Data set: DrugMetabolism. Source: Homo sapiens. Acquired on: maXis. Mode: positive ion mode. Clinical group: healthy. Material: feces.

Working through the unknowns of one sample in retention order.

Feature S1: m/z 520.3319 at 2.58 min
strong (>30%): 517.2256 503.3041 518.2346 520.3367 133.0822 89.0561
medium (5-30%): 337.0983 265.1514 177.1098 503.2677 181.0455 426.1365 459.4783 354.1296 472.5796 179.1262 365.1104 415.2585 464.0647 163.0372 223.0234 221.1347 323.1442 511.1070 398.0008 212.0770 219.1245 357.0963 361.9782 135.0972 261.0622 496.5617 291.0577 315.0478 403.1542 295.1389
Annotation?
Best ion formula, uncertain: C22H50NO12+. Some main peaks are unassigned, so the spectrum may be mixed.

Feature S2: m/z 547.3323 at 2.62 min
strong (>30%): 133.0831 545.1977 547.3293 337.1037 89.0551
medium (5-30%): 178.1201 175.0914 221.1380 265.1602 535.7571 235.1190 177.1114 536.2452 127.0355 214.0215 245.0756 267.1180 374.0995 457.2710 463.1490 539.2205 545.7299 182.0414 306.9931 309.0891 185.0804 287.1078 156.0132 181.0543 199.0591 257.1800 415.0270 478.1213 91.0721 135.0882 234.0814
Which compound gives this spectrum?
The ion is C24H51O13+. This scan alone may not settle the call. Some main peaks are unassigned, so the spectrum may be mixed.

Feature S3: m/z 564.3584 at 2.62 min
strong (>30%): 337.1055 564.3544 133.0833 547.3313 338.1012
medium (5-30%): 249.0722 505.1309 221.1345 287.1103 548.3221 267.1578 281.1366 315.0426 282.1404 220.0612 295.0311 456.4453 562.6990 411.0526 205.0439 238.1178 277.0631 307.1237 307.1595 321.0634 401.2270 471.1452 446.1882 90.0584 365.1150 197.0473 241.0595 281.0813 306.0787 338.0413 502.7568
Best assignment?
The ion is C24H54NO13+. This scan alone may not settle the call.

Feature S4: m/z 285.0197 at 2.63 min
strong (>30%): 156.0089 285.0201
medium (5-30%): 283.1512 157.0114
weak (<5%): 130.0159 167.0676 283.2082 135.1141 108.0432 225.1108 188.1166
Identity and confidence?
[M+H]+ of C10H9ClN4O2S; best candidate, uncertain: Sulfaclozine, Nc1ccc(S(=O)(=O)Nc2cncc(Cl)n2)cc1. This scan alone may not settle the call.
Possible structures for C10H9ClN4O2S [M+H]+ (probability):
Sulfaclozine, Nc1ccc(S(=O)(=O)Nc2cncc(Cl)n2)cc1 52%
Sulfachloropyridazine, Nc1ccc(S(=O)(=O)Nc2ccc(Cl)nn2)cc1 31%
other 17%

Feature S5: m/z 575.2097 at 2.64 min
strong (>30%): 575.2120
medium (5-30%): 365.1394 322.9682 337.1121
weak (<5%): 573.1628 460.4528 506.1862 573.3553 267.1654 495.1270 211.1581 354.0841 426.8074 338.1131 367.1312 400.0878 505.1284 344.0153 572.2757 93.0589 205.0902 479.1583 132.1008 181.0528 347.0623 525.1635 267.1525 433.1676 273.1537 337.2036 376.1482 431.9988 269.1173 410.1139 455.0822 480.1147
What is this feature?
Best ion formula, uncertain: C27H36NaO12+. This scan alone may not settle the call.

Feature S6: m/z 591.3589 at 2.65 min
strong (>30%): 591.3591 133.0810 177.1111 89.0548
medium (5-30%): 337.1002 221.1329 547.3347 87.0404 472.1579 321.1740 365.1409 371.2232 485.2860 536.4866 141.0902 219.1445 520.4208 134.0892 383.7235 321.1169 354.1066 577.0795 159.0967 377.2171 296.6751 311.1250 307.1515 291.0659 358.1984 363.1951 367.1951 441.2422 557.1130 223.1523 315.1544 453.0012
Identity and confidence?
Best ion formula, uncertain: C26H55O14+.

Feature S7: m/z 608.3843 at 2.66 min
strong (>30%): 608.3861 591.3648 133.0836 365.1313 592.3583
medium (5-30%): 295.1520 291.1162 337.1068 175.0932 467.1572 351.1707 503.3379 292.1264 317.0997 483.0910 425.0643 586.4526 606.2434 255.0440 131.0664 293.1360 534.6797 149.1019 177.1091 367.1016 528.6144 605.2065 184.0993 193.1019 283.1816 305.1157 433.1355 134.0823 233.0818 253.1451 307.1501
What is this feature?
The ion is C26H58NO14+. This scan alone may not settle the call.

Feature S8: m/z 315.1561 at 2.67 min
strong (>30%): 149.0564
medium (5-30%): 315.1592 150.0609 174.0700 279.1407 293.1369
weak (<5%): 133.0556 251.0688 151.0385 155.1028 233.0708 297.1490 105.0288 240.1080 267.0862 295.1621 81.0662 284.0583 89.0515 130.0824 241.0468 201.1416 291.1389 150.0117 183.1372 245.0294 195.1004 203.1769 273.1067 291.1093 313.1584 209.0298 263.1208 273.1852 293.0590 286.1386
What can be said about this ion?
The ion is C19H23O4+. This scan alone may not settle the call. Some main peaks are unassigned, so the spectrum may be mixed.

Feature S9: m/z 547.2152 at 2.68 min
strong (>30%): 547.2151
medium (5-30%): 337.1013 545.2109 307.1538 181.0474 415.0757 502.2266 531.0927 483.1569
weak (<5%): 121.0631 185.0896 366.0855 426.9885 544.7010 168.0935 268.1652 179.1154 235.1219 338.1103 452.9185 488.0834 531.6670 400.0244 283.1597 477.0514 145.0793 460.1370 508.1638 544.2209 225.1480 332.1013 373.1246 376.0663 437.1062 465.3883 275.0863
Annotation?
Best ion formula, uncertain: C26H36NaO11+. Another ion of the same compound would help confirm this.

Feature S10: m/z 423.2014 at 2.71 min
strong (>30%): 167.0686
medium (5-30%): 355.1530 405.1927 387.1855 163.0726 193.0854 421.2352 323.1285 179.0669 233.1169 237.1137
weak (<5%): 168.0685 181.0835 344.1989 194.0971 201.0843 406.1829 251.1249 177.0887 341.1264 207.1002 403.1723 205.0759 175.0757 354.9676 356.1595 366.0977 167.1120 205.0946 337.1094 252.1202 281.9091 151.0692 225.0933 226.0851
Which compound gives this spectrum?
[M+H]+ of C22H30O8; best candidate, uncertain: 5,5'-Dimethoxysecoisolariciresinol, COc1cc(CC(CO)C(CO)Cc2cc(OC)c(O)c(OC)c2)cc(OC)c1O.
Possible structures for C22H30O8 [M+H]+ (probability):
5,5'-Dimethoxysecoisolariciresinol, COc1cc(CC(CO)C(CO)Cc2cc(OC)c(O)c(OC)c2)cc(OC)c1O 55%
other 45%
Annotated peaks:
405.1927 C22H29O7+
355.1530 C21H23O5+
323.1285 C20H19O4+
233.1169 C14H17O3+
193.0854 C11H13O3+
181.0835 C10H13O3+
167.0686 C9H11O3+

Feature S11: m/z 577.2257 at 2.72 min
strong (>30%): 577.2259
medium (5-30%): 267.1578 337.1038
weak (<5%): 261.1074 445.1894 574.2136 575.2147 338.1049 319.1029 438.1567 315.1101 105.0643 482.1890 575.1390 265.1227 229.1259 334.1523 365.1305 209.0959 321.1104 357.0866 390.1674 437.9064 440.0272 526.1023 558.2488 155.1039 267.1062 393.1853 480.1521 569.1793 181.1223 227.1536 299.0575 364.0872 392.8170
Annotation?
Ion C27H38NaO12+, likely [M+Na]+ of C27H38O12; structure open. Another ion of the same compound would help confirm this.
Annotated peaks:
577.2259 C27H38NaO12+ precursor
365.1305 C20H22NaO5+
337.1038 C18H18NaO5+
321.1104 C18H18NaO4+
319.1029 C13H19O9+
267.1062 C10H19O8+
265.1227 C18H17O2+
261.1074 C13H18NaO4+
209.0959 C15H13O+
181.1223 C11H17O2+
155.1039 C7H16NaO2+

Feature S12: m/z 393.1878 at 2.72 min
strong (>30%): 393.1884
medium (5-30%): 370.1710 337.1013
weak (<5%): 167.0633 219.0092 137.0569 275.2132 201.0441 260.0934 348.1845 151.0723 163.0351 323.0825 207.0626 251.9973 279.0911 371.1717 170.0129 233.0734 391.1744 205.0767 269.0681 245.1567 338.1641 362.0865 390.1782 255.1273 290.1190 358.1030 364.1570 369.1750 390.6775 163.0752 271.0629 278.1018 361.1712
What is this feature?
Best ion formula, uncertain: C21H29O7+. This scan alone may not settle the call.

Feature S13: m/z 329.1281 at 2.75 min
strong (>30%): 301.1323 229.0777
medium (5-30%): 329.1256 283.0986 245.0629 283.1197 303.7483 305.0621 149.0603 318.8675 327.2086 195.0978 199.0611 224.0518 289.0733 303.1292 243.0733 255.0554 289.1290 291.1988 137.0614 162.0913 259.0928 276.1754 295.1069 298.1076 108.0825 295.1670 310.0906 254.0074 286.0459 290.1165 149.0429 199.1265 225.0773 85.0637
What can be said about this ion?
Best ion formula, uncertain: C21H17N2O2+.
Annotated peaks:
329.1256 C21H17N2O2+ precursor
301.1323 C20H17N2O+
290.1165 C19H16NO2+
283.1197 C20H15N2+
149.0603 C9H9O2+
85.0637 C5H9O+

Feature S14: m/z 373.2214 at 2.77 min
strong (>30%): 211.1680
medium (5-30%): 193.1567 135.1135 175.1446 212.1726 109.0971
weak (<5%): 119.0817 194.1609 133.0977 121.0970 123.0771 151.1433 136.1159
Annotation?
Ion C19H33O7+, likely [M+H]+ of C19H32O7; structure open. This scan alone may not settle the call.
Annotated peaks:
211.1680 C13H23O2+
193.1567 C13H21O+

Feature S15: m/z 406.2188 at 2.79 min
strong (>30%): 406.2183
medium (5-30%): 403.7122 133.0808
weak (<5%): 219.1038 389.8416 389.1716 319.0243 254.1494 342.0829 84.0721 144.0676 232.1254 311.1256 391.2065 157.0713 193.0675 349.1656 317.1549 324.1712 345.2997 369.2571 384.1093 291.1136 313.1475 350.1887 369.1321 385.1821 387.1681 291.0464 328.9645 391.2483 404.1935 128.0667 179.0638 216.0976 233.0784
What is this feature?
Best ion formula, uncertain: C22H32NO6+. Another ion of the same compound would help confirm this.

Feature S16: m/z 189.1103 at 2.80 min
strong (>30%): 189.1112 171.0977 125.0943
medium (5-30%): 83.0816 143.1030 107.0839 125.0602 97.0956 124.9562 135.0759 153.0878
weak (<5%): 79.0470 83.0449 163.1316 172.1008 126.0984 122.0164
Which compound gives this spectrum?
[M+H]+ of C9H16O4; best candidate, uncertain: Azelaic acid, O=C(O)CCCCCCCC(=O)O.
